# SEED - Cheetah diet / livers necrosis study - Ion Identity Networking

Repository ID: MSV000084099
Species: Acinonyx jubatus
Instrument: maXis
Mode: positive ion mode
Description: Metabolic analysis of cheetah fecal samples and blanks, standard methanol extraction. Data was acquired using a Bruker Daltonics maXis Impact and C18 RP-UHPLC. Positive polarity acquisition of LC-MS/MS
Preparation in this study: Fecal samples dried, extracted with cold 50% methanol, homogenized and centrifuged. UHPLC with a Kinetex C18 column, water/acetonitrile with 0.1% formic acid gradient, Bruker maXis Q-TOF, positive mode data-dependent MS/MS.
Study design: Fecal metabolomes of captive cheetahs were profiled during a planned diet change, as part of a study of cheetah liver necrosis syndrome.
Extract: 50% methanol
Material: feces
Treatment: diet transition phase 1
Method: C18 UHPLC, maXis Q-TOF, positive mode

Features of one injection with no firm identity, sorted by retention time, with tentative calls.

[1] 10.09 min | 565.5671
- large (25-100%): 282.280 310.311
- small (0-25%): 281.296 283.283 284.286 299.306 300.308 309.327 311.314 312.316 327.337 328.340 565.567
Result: [M+H]+ of C36H72N2O2; probably N-[2-(hexadecanoylamino)ethyl]octadecanamide, CCCCCCCCCCCCCCCCCC(=O)NCCNC(=O)CCCCCCCCCCCCCCC or a near isomer. (p = 0.73).
Peaks:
  565.567 = C36H73N2O2+ (precursor)
  327.337 = C20H43N2O+
  310.311 = C20H40NO+
  309.327 = C20H41N2+
  299.306 = C18H39N2O+
  282.280 = C18H36NO+
  281.296 = C18H37N2+
Structure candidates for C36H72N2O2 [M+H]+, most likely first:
  N-[2-(hexadecanoylamino)ethyl]octadecanamide, CCCCCCCCCCCCCCCCCC(=O)NCCNC(=O)CCCCCCCCCCCCCCC: 73%
  none of these: 27%

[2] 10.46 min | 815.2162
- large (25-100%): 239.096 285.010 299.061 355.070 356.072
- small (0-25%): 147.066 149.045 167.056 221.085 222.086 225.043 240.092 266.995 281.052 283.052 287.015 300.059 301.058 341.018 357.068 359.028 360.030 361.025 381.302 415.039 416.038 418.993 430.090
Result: By mass alone: 167.056 C6H7N4O2+, 149.045 C5H9O5+, 147.066 C7H7N4+.

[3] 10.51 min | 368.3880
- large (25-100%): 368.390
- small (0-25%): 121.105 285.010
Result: Tentative composition C24H50NO+. This scan alone may not settle the call.

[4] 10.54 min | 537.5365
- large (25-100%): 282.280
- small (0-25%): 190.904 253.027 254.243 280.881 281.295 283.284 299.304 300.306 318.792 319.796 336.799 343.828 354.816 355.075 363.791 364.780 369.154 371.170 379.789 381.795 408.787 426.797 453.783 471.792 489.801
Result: Tentatively N-[2-(hexadecanoylamino)ethyl]hexadecanamide, CCCCCCCCCCCCCCCC(=O)NCCNC(=O)CCCCCCCCCCCCCCC or a related isomer (C34H68N2O2, [M+H]+). Likely class: Fatty Acyls. (p = 0.65).
Peaks:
  282.280 = C18H36NO+
  281.295 = C18H37N2+
Structure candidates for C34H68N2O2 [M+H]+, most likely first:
  N-[2-(hexadecanoylamino)ethyl]hexadecanamide, CCCCCCCCCCCCCCCC(=O)NCCNC(=O)CCCCCCCCCCCCCCC: 65%
  none of these: 35%

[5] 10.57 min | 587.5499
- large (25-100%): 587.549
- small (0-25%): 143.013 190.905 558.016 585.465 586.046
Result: Composition C36H72N2NaO2+; not identified further. This ion alone may not settle the call.

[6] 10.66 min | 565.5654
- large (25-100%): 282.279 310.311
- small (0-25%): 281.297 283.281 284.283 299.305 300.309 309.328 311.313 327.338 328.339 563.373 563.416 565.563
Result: [M+H]+ of C36H72N2O2; probably N-[2-(hexadecanoylamino)ethyl]octadecanamide, CCCCCCCCCCCCCCCCCC(=O)NCCNC(=O)CCCCCCCCCCCCCCC or a near isomer. (p = 0.73).
Peaks:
  565.563 = C36H73N2O2+ (precursor)
  327.338 = C20H43N2O+
  310.311 = C20H40NO+
  309.328 = C20H41N2+
  282.279 = C18H36NO+
Structure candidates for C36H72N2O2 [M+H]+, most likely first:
  N-[2-(hexadecanoylamino)ethyl]octadecanamide, CCCCCCCCCCCCCCCCCC(=O)NCCNC(=O)CCCCCCCCCCCCCCC: 73%
  none of these: 27%

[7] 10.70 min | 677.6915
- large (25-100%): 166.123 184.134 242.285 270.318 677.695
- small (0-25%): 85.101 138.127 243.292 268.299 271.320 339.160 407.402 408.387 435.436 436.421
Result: By mass alone: 166.123 C10H16NO+, 138.127 C9H16N+, 85.101 C6H13+.

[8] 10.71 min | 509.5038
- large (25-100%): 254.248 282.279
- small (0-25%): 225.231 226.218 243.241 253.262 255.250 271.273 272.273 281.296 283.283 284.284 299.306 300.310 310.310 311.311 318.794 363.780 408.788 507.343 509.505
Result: Tentatively N-[2-(tetradecanoylamino)ethyl]hexadecanamide, CCCCCCCCCCCCCCCC(=O)NCCNC(=O)CCCCCCCCCCCCC or a related isomer (C32H64N2O2, [M+H]+). (p = 0.50).
Peaks:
  509.505 = C32H65N2O2+ (precursor)
  310.310 = C20H40NO+
  299.306 = C18H39N2O+
  282.279 = C18H36NO+
  281.296 = C18H37N2+
  254.248 = C16H32NO+
Structure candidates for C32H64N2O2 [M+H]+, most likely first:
  N-[2-(tetradecanoylamino)ethyl]hexadecanamide, CCCCCCCCCCCCCCCC(=O)NCCNC(=O)CCCCCCCCCCCCC: 50%
  none of these: 50%

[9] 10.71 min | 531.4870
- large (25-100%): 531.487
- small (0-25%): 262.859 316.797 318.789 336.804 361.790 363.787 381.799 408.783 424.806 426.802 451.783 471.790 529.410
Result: Composition C32H64N2NaO2+; not identified further. This ion alone may not settle the call.

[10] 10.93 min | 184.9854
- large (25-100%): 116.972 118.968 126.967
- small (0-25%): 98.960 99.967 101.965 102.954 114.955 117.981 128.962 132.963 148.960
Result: Reads as inorganic or metal-containing ion. (p = 0.80)

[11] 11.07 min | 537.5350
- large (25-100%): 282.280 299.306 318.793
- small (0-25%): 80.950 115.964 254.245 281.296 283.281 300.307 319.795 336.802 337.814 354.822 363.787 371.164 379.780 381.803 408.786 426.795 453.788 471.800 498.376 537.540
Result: Tentatively N-[2-(hexadecanoylamino)ethyl]hexadecanamide, CCCCCCCCCCCCCCCC(=O)NCCNC(=O)CCCCCCCCCCCCCCC or a related isomer (C34H68N2O2, [M+H]+). (p = 0.64).
Peaks:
  537.540 = C34H69N2O2+ (precursor)
  299.306 = C18H39N2O+
  282.280 = C18H36NO+
  281.296 = C18H37N2+
Structure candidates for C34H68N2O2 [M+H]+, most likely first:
  N-[2-(hexadecanoylamino)ethyl]hexadecanamide, CCCCCCCCCCCCCCCC(=O)NCCNC(=O)CCCCCCCCCCCCCCC: 64%
  none of these: 36%

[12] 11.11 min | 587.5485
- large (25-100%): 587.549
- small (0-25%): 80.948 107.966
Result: Reads as inorganic or metal-containing ion. This scan alone may not settle the call. (p = 0.78)

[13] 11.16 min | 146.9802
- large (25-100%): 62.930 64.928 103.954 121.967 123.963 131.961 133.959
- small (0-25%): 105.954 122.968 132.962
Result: Reads as inorganic or metal-containing ion. (p = 0.80)

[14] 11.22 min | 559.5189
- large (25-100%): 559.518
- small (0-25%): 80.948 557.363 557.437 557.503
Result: Reads as inorganic or metal-containing ion. This scan alone may not settle the call. (p = 0.76)

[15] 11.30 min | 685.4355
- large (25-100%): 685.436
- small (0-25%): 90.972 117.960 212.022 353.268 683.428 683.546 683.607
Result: Composition C42H63NaO4P+; not identified further. This ion alone may not settle the call.
